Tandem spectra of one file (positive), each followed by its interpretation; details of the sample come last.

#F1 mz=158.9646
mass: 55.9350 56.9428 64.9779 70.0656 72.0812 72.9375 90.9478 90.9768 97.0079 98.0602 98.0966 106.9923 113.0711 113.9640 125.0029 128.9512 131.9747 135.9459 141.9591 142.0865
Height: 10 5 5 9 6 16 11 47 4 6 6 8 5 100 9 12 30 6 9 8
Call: Reads as inorganic or metal-containing ion. Confidence 0.80. Retention time: 25 s.

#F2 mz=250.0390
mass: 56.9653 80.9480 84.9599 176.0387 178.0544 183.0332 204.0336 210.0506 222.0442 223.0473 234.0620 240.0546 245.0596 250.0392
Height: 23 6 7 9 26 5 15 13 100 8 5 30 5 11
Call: Likely calcium adduct ion: CaC10H12NO4+. Confidence 0.67. Retention time: 33 s.

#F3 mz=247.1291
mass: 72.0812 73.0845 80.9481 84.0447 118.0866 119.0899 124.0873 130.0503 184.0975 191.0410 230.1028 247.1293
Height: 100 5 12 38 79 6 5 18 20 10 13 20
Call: Tentatively gamma-glutamylvaline, CC(C)C(NC(=O)CCC(N)C(=O)O)C(=O)O (C10H18N2O5, [M+H]+). Likely class: Carboxylic acids and derivatives. Confidence 0.69. Retention time: 29 s.
Candidates for C10H18N2O5 [M+H]+, with the chance of each: gamma-glutamylvaline, CC(C)C(NC(=O)CCC(N)C(=O)O)C(=O)O 69% | 2-amino-5-[[(1S)-1-carboxybutyl]amino]-5-oxopentanoic acid, CCCC(NC(=O)CCC(N)C(=O)O)C(=O)O 4% | none of these 27%
Fragment ions: 247.1293: precursor | 230.1028: C10H16NO5+ loss of NH3 | 184.0975: C9H14NO3+ loss of CH5NO2 | 130.0503: C5H8NO3+ | 118.0866: C5H12NO2+ | 84.0447: C4H6NO+ | 72.0812: C4H10N+

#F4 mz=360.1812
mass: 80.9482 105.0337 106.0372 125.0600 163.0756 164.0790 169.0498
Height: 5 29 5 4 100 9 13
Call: Tentatively Di(propylene glycol) dibenzoate, CC(COCC(C)OC(=O)c1ccccc1)OC(=O)c1ccccc1 (C20H22O5, [M+NH4]+). Confidence 0.54. Retention time: 38 s.
Candidates for C20H22O5 [M+NH4]+, with the chance of each: Di(propylene glycol) dibenzoate, CC(COCC(C)OC(=O)c1ccccc1)OC(=O)c1ccccc1 54% | 2-(2-benzoyloxypropoxy)propyl benzoate, CC(COC(=O)c1ccccc1)OCC(C)OC(=O)c1ccccc1 14% | 2-(1-benzoyloxypropan-2-yloxy)propyl benzoate, CC(COC(=O)c1ccccc1)OC(C)COC(=O)c1ccccc1 6% | 3-(3-benzoyloxypropoxy)propyl benzoate, O=C(OCCCOCCCOC(=O)c1ccccc1)c1ccccc1 4% | none of these 22%
Fragment ions: 169.0498: C8H9O4+ | 163.0756: C10H11O2+ | 125.0600: C7H9O2+ | 105.0337: C7H5O+

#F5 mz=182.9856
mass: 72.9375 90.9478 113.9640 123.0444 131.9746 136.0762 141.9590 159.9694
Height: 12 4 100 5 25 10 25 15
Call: Reads as inorganic or metal-containing ion. Confidence 0.80. Retention time: 33 s.

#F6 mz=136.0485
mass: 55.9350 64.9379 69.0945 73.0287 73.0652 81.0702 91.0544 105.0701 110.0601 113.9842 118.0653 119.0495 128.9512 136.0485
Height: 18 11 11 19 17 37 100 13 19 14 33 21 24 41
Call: Best ion formula, uncertain: C4H7N3NaO+. This ion alone may not settle the call. Retention time: 31 s.

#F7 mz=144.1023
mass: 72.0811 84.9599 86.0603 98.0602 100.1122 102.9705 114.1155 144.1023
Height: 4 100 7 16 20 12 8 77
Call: Best ion formula, uncertain: C7H14NO2+. Retention time: 26 s.

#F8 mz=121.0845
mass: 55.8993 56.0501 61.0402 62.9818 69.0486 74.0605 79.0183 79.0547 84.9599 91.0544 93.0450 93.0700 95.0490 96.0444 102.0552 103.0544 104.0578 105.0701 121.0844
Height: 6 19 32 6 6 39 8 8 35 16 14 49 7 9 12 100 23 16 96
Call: Best ion formula, uncertain: C8H10N+. The selected precursor is its M+1 isotope peak. Confidence 0.67. Retention time: 36 s.

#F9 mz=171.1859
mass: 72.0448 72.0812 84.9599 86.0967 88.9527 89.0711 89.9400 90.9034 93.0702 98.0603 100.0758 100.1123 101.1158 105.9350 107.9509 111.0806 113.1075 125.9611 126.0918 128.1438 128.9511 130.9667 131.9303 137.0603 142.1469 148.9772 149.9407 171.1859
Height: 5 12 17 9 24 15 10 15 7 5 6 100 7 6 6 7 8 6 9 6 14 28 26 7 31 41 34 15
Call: The ion is C10H23N2+. A better scan would help confirm this. Some main peaks are unassigned, so the spectrum may be mixed. Retention time: 36 s.

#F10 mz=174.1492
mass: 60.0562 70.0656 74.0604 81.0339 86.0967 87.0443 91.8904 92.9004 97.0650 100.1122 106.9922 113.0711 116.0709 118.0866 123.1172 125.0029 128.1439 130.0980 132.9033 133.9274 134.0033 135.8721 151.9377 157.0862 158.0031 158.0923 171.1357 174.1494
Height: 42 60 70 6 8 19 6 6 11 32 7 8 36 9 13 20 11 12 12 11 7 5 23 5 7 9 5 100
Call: C9H20NO2+; most likely C9H19NO2 as [M+H]+. No structure assigned. Confidence 0.80. Retention time: 38 s.
Fragment ions: 174.1494: precursor | 128.1439: C8H18N+ loss of CH2O2 | 118.0866: C5H12NO2+ loss of C4H8 | 116.0709: C5H10NO2+ loss of C4H10 | 100.1122: C6H14N+ loss of C3H6O2 | 97.0650: C6H9O+ loss of C3H11NO | 87.0443: C4H7O2+ loss of C5H13N | 86.0967: C5H12N+ loss of C4H8O2 | 81.0339: C5H5O+ loss of C4H15NO | 74.0604: C3H8NO+ | 70.0656: C4H8N+

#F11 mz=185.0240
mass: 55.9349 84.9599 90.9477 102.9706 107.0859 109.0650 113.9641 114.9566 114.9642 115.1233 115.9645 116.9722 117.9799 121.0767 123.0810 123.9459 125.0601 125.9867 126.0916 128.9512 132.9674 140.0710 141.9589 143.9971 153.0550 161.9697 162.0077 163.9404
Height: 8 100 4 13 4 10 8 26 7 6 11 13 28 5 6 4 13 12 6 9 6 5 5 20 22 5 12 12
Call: Reads as inorganic or metal-containing ion. A better scan would help confirm this. Confidence 0.78. Retention time: 39 s.

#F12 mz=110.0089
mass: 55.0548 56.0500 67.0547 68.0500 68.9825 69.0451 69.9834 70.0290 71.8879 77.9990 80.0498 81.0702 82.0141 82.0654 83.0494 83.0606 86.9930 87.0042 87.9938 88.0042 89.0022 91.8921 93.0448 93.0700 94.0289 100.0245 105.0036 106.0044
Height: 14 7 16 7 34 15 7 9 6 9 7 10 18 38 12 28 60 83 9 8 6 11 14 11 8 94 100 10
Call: Likely magnesium adduct ion: MgC3H4NO2+. Confidence 0.96. Retention time: 28 s.

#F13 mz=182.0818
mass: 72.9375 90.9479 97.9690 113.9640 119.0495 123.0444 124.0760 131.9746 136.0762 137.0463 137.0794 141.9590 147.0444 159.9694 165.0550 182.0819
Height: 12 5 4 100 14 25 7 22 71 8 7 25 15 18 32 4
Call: The ion is C9H12NO3+. Some main peaks are unassigned, so the spectrum may be mixed. Retention time: 28 s.

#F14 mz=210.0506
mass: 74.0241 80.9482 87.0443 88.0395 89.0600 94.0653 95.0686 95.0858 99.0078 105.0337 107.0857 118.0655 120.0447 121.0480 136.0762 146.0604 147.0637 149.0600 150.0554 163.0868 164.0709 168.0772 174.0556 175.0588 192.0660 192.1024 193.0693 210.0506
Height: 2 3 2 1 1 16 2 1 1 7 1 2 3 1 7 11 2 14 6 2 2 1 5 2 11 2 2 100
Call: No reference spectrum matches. No formula scored well. Low-mass fragments fit 99.0078 C4H3O3+, 89.0600 C4H9O2+, 88.0395 C3H6NO2+, 87.0443 C4H7O2+, 74.0241 C2H4NO2+. Retention time: 32 s.

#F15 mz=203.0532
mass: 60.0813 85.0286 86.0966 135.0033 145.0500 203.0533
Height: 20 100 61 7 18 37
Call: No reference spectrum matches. No formula scored well. Retention time: 25 s.

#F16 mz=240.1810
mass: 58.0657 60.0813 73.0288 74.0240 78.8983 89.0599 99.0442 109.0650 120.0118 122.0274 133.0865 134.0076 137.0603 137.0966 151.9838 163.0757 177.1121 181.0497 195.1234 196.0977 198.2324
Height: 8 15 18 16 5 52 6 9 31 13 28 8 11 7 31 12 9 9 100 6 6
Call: Best ion formula, uncertain: C10H26NO5+. Confidence 0.50. Retention time: 34 s.
Candidates for C10H22O5 [M+NH4]+, with the chance of each: 3,6,9,12-Tetraoxatetradecan-1-ol, CCOCCOCCOCCOCCO 41% | none of these 59%
Fragment ions: 195.1234: C8H19O5+ loss of C2H7N | 177.1121: C8H17O4+ loss of C2H9NO | 137.0966: C9H13O+ | 109.0650: C7H9O+ | 99.0442: C5H7O2+ | 89.0599: C4H9O2+ | 73.0288: C3H5O2+

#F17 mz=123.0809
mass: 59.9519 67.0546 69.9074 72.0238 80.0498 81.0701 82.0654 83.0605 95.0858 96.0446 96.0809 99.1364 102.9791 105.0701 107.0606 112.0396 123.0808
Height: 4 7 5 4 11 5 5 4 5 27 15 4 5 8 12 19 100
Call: C8H11O+; most likely C8H10O as [M+H]+. No structure assigned. Retention time: 32 s.

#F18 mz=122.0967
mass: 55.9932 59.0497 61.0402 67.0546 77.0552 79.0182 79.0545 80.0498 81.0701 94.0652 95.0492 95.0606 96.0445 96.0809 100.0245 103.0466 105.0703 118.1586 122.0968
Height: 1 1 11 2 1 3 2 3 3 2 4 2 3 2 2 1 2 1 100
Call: The ion is C8H12N+. A better scan would help confirm this. Retention time: 29 s.

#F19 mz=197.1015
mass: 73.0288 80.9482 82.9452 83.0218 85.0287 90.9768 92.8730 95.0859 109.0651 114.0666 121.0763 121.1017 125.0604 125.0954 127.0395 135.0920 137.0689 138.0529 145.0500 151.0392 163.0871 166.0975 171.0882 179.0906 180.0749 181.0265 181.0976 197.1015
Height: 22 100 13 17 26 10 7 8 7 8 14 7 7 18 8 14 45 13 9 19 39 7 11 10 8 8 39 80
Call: The ion is C6H14N4NaO2+. This ion alone may not settle the call. Retention time: 29 s.

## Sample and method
Organism or sample type: Homo sapiens
Acquired on: Q Exactive
Material: serum
Title: U19 T1000 Serum Untargeted Metabolomics
